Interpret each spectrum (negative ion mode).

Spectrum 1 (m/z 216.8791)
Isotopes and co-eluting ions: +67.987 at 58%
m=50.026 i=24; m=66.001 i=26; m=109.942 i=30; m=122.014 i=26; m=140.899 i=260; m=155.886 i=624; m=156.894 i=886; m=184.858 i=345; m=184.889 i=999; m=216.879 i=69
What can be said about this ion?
Likely inorganic or metal-containing ion. Retention time: 1676 s. Collision energy 21.5.

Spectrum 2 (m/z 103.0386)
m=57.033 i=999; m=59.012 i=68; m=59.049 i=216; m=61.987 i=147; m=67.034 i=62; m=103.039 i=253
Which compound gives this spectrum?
Neutral losses: CO2 to 59.049, CH2O2 to 57.033. Retention time: 1674 s. Collision energy 21.5.

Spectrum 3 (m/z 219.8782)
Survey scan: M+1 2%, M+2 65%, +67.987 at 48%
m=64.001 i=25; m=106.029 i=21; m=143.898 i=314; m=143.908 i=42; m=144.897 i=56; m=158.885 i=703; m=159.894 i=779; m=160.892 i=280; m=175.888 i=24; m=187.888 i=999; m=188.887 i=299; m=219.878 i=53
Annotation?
Likely inorganic or metal-containing ion. Retention time: 1674 s. Collision energy 21.5.

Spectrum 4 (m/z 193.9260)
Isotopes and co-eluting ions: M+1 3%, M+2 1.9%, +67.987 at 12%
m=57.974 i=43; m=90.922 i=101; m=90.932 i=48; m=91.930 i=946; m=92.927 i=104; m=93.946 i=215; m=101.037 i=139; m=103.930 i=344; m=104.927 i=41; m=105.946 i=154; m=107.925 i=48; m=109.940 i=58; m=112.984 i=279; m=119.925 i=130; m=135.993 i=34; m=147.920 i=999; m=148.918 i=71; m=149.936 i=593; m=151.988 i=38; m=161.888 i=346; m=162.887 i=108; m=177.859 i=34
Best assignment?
Likely inorganic or metal-containing ion. Retention time: 1672 s. Collision energy 21.5.

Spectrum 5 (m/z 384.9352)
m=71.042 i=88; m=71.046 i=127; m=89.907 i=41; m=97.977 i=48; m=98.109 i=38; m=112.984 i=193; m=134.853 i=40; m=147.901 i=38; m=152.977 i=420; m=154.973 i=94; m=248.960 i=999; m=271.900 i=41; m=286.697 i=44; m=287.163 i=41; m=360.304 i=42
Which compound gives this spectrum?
Likely inorganic or metal-containing ion. Retention time: 1675 s. Collision energy 21.5.

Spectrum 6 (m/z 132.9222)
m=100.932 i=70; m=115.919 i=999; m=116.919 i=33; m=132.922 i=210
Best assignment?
Likely inorganic or metal-containing ion. A better scan would help confirm this. Retention time: 1674 s. Collision energy 21.5.

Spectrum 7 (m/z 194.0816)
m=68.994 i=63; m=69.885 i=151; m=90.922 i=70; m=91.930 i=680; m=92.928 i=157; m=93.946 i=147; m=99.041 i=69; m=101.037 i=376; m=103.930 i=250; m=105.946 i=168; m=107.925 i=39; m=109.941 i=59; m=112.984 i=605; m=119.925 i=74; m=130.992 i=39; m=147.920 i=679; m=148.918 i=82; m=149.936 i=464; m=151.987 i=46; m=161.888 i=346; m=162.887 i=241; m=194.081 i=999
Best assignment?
Likely inorganic or metal-containing ion. The spectrum may be mixed. Retention time: 1673 s. Collision energy 21.5.

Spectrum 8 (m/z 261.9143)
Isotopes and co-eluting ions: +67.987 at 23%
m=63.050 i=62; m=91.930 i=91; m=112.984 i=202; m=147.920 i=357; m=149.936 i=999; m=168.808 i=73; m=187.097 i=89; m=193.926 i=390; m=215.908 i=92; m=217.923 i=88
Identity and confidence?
Likely inorganic or metal-containing ion. Retention time: 1672 s. Collision energy 21.5.

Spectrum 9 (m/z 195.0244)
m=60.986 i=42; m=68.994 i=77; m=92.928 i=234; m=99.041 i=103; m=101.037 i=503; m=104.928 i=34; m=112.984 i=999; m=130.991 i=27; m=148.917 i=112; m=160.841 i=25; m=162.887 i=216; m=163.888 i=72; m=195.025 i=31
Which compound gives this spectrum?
Likely inorganic or metal-containing ion. The spectrum may be mixed. Retention time: 1673 s. Collision energy 21.5.

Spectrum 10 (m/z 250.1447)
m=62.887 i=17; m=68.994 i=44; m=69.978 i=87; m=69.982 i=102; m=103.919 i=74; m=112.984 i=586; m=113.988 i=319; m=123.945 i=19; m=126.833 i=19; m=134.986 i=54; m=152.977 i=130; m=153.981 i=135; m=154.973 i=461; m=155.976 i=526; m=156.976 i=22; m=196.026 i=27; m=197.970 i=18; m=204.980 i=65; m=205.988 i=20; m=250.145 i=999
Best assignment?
Likely inorganic or metal-containing ion. The spectrum may be mixed. Retention time: 1676 s. Collision energy 21.5.

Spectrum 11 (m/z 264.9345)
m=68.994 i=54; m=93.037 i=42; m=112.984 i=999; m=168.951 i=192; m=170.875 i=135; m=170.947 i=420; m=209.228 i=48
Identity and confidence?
Likely inorganic or metal-containing ion. Retention time: 1676 s. Collision energy 21.5.

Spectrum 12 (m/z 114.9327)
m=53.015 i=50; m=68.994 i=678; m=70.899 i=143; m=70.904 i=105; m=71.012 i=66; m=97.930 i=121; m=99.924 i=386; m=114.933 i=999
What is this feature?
Likely inorganic or metal-containing ion. A better scan would help confirm this. The spectrum may be mixed. Retention time: 1675 s. Collision energy 21.5.

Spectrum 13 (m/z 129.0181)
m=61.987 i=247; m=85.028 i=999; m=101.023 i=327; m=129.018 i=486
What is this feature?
Likely inorganic or metal-containing ion. A better scan would help confirm this. The spectrum may be mixed. Retention time: 1676 s. Collision energy 21.5.

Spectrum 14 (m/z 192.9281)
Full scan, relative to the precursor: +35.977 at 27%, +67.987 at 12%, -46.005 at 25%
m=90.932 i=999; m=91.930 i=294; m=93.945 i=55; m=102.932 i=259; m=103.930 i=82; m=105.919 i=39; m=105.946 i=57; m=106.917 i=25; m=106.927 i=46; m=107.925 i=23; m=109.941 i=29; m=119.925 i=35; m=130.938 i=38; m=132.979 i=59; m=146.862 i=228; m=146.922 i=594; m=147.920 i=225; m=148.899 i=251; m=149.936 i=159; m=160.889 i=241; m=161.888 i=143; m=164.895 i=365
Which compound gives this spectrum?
Likely inorganic or metal-containing ion. Retention time: 1672 s. Collision energy 21.5.

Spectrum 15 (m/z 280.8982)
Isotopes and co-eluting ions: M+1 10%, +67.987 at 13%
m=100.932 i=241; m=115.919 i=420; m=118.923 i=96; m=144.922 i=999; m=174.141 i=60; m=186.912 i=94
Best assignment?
Likely inorganic or metal-containing ion. Retention time: 1673 s. Collision energy 21.5.

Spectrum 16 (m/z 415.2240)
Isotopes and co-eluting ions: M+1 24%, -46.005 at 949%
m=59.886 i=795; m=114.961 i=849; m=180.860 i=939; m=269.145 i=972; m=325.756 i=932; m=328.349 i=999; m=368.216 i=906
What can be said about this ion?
Ion formula probably C23H31N2O5-. This ion alone may not settle the call. Much of the strong signal is not assigned to this ion. Retention time: 1676 s. Collision energy 21.5.

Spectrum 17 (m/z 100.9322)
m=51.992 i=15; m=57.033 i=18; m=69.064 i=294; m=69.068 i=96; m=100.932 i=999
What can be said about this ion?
Likely inorganic or metal-containing ion. A better scan would help confirm this. Retention time: 1674 s. Collision energy 21.5.

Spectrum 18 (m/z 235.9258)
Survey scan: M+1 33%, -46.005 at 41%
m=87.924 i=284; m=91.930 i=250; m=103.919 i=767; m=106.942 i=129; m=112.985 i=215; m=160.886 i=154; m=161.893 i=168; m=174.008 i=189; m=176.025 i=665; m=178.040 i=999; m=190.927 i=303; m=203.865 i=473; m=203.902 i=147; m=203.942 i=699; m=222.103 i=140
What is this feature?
Likely inorganic or metal-containing ion. Retention time: 1674 s. Collision energy 21.5.

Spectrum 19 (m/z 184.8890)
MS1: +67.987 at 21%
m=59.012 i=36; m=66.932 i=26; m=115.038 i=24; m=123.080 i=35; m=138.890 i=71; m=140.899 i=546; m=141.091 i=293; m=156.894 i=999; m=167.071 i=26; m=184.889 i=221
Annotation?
Neutral losses: CO to 156.894, CO2 to 140.899. Retention time: 1674 s. Collision energy 21.5.

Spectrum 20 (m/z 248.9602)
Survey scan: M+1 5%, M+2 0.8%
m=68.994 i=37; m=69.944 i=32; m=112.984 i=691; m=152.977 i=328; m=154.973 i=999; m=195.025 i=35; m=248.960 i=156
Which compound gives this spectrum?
Likely inorganic or metal-containing ion. Retention time: 1675 s. Collision energy 21.5.

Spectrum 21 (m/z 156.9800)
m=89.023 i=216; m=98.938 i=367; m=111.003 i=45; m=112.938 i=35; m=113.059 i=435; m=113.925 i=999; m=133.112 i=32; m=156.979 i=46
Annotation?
Likely inorganic or metal-containing ion. The spectrum may be mixed. Retention time: 1671 s. Collision energy 21.5.

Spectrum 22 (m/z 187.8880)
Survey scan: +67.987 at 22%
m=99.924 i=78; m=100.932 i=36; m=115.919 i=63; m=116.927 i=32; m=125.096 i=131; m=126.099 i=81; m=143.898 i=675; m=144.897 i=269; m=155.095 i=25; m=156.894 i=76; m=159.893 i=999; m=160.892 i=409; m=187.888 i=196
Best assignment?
Likely inorganic or metal-containing ion. Retention time: 1673 s. Collision energy 21.5.

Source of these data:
Sample origin: Solanum lycopersicum
Mass spectrometer: Thermo Q Exactive Plus Orbitrap
Study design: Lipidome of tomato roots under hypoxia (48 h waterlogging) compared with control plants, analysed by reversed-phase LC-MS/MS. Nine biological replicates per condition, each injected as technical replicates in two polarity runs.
Treatment: hypoxia (48 h waterlogging)
Material: roots
Method: C30 reversed phase, negative mode
Extract: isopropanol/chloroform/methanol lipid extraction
Strain: Moneymaker
Project: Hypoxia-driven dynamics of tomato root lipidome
